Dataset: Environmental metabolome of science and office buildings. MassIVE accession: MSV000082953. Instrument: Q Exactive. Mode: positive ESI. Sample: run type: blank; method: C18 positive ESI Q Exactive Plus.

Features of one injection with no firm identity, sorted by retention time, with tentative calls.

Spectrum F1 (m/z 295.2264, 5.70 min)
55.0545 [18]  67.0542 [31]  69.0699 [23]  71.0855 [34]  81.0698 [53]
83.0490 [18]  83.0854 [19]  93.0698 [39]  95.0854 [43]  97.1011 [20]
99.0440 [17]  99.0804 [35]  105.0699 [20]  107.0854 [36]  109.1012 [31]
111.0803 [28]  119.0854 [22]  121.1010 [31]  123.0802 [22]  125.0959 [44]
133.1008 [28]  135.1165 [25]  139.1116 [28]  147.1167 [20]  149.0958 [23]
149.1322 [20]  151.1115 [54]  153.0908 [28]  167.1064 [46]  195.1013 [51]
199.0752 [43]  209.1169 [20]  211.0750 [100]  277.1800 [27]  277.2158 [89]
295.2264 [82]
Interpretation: Neutral losses: H2O to 277.2158. Fragment formulas: 277.2158 C18H29O2+, 195.1013 C11H15O3+, 167.1064 C10H15O2+, 151.1115 C10H15O+, 125.0959 C8H13O+, 81.0698 C6H9+. Composition C18H31O3+; not identified further.

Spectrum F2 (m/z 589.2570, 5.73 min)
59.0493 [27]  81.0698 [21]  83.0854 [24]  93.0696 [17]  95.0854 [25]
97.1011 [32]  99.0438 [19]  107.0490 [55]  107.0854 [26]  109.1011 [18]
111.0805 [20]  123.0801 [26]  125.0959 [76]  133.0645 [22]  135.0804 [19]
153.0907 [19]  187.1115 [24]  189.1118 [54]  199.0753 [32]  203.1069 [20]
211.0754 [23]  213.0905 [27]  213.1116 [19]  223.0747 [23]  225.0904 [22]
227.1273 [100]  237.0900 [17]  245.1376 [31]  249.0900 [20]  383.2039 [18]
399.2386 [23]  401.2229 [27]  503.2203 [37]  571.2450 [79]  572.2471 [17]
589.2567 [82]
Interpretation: Formula candidates: C30H41N2O8S+ (100% of fragment height). Top candidate: [M+H]+ of C30H40N2O8S. If C30H41N2O8S+: fragments: 571.2450 C30H39N2O7S+, 227.1273 C12H19O4+, 125.0959 C8H13O+.

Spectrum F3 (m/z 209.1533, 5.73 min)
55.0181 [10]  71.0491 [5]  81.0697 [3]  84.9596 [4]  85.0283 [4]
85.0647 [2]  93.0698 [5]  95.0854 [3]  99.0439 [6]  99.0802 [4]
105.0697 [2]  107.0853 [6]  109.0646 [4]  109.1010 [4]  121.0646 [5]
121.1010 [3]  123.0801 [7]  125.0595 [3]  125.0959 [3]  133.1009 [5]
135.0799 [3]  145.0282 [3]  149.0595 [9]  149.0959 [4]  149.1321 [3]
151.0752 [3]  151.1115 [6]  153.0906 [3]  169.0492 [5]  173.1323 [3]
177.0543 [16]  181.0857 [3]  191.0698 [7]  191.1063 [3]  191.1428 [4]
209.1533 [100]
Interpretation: Neutral losses: H2O to 191.1428, 2 H2O to 173.1323, C4H8 to 153.0906, C2H4O2 to 149.1321. Fragment formulas: 151.1115 C10H15O+, 123.0801 C8H11O+, 55.0181 C3H3O+. Composition C13H21O2+; not identified further.

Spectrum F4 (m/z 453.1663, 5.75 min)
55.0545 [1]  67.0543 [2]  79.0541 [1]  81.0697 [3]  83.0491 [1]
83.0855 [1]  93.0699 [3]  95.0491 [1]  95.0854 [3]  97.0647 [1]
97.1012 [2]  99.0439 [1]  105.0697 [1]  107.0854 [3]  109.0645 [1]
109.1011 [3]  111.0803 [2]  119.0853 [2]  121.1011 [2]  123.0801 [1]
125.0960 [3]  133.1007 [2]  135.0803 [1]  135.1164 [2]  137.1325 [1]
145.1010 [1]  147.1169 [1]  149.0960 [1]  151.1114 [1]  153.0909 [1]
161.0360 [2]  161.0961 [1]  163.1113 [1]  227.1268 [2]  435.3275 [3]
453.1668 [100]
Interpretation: Best ion formula, uncertain: C24H30KO6+. A better scan would help confirm this.

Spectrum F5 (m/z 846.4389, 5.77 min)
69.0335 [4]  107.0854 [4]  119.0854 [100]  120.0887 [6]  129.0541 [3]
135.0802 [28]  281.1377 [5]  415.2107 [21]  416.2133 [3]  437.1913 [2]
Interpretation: By mass alone: 135.0802 C9H11O+, 119.0854 C9H11+.

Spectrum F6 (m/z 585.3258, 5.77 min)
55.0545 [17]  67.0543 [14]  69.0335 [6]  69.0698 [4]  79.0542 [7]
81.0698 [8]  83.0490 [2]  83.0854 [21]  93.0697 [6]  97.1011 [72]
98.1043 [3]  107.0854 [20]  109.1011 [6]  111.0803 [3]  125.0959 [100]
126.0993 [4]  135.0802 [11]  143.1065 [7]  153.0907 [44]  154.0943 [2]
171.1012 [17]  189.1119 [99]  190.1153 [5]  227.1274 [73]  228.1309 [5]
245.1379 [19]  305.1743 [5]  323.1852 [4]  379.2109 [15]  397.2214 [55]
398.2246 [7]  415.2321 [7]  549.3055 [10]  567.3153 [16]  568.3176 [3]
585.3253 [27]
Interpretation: Neutral losses: H2O to 567.3153, 2 H2O to 549.3055. Assigned ions: 227.1274 C12H19O4+, 189.1119 C9H17O4+, 125.0959 C8H13O+. Best ion formula, uncertain: C30H49O11+.

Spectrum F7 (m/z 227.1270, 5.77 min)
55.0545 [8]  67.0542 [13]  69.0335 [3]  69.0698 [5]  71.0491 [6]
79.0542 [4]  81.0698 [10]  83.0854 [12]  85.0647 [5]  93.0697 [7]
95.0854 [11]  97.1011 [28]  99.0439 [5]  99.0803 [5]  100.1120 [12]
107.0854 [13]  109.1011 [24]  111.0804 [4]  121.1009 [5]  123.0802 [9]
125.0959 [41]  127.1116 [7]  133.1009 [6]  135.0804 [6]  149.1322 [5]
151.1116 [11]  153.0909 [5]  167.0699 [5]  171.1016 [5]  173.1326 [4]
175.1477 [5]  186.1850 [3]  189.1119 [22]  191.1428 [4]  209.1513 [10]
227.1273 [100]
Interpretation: Neutral losses: C5H8O4 to 95.0854, C6H10O4 to 81.0698. Peaks explained: 189.1119 C9H17O4+, 125.0959 C8H13O+, 109.1011 C8H13+, 107.0854 C8H11+, 97.1011 C7H13+, 67.0542 C5H7+. Likely formula C12H18O4 ([M+H]+, ion C12H19O4+).

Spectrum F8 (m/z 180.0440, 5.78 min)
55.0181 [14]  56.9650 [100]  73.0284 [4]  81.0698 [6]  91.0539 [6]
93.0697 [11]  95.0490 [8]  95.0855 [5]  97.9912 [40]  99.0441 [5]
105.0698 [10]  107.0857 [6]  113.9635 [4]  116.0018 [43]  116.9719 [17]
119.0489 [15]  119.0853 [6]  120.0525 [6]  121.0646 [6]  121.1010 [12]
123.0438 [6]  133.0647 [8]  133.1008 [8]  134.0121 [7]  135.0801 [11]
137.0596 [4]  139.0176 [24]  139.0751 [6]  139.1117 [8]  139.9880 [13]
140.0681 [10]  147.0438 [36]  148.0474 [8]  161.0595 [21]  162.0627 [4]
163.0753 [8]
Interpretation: By mass alone: 105.0698 C8H9+, 99.0441 C5H7O2+, 55.0181 C3H3O+.

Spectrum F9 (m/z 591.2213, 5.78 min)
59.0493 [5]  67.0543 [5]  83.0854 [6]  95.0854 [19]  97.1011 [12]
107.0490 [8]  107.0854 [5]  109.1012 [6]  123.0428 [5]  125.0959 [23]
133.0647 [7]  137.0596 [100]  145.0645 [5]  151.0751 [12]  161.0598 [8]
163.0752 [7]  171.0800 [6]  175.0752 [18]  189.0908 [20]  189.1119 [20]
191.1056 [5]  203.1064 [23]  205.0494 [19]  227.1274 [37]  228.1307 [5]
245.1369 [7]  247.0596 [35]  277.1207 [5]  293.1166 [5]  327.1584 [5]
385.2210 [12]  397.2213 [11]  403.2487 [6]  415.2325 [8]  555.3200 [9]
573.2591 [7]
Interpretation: Formula candidates: C33H35O10+ (90% of fragment height). If C33H35O10+: assigned ions: 247.0596 C13H11O5+, 227.1274 C12H19O4+, 203.1064 C13H15O2+, 137.0596 C8H9O2+.

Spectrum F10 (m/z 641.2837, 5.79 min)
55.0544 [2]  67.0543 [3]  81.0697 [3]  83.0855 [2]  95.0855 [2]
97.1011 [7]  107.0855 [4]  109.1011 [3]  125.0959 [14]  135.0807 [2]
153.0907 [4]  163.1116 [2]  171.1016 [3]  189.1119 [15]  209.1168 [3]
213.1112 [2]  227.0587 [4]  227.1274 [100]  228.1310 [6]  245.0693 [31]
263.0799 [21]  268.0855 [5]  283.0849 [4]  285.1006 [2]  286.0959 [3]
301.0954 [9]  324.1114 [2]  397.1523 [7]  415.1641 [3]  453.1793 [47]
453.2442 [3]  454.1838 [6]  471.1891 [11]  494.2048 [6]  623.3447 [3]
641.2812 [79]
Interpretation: By mass alone: 125.0959 C8H13O+, 97.1011 C7H13+.

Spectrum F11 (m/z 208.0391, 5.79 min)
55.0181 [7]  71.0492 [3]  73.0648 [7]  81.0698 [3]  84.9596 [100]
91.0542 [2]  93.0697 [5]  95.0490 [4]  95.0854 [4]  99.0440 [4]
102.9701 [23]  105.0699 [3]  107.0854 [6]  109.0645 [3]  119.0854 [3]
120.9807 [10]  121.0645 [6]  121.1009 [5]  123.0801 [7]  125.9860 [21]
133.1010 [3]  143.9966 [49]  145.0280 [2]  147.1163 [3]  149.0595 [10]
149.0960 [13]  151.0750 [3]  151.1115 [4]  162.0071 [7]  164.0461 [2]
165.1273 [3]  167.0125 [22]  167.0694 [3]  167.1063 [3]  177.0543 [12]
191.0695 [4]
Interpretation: Likely calcium adduct ion: CaC7H10N3O2+.

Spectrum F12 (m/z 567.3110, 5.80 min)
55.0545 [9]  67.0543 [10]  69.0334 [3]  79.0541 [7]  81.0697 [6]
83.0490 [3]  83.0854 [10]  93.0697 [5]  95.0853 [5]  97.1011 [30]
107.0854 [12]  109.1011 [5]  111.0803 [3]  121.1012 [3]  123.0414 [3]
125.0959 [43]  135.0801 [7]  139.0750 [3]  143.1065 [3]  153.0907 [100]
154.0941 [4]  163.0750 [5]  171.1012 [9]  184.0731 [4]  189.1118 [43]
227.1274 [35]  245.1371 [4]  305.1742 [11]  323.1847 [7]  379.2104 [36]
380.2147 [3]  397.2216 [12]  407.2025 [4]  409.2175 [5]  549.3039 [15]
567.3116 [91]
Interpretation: By mass alone: 171.1012 C9H15O3+, 153.0907 C9H13O2+, 125.0959 C8H13O+, 107.0854 C8H11+, 97.1011 C7H13+, 83.0854 C6H11+, 67.0543 C5H7+, 55.0545 C4H7+.

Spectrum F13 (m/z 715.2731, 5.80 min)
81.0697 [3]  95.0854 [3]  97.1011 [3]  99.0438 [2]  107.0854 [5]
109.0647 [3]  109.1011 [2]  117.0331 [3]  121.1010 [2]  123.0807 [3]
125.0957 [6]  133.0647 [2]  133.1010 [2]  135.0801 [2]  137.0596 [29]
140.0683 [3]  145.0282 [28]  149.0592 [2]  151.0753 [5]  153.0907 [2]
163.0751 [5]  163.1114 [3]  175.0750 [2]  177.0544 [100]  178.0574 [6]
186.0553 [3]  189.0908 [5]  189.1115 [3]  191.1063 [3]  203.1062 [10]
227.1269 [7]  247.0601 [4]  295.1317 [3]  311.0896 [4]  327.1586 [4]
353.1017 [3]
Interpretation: Main product ions: 177.0544 C10H9O3+, 145.0282 C9H5O2+, 137.0596 C8H9O2+. Best ion formula, uncertain: C40H43O12+. Class: Dibenzylbutane lignans.

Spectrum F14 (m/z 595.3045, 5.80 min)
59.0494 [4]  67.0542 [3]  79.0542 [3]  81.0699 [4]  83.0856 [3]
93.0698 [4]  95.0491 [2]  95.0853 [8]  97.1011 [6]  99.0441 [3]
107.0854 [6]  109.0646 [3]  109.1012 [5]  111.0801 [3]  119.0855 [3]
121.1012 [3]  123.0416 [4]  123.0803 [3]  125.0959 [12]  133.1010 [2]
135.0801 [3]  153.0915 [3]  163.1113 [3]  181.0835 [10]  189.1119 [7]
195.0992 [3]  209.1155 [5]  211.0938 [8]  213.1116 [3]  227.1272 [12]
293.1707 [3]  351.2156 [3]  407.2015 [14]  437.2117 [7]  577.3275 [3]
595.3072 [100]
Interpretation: By mass alone: 125.0959 C8H13O+, 109.1012 C8H13+, 107.0854 C8H11+, 97.1011 C7H13+, 95.0853 C7H11+, 93.0698 C7H9+, 81.0699 C6H9+, 59.0494 C3H7O+.

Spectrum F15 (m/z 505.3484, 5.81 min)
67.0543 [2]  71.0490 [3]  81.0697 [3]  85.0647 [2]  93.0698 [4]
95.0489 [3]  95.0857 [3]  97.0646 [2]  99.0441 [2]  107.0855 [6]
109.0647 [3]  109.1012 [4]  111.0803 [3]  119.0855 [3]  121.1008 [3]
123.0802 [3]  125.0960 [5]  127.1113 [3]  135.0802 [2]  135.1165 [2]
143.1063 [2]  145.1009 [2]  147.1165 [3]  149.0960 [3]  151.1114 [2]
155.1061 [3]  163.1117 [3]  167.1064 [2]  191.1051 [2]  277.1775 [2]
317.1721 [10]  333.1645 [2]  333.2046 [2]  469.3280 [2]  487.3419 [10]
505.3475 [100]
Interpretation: Neutral losses: 2 H2O to 469.3280. Best ion formula, uncertain: C28H50NaO6+. A better scan would help confirm this.

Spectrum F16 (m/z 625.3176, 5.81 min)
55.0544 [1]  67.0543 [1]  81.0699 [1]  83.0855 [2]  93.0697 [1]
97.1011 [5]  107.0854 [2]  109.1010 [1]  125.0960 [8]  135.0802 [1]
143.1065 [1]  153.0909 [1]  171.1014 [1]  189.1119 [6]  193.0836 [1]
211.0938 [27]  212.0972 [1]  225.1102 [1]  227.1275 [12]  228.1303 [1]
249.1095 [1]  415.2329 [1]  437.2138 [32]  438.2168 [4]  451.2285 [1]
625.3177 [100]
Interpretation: Peaks explained: 437.2138 C21H34NaO8+, 227.1275 C12H19O4+, 211.0938 C9H16NaO4+, 189.1119 C9H17O4+, 125.0960 C8H13O+, 97.1011 C7H13+. Best ion formula, uncertain: C30H50NaO12+.
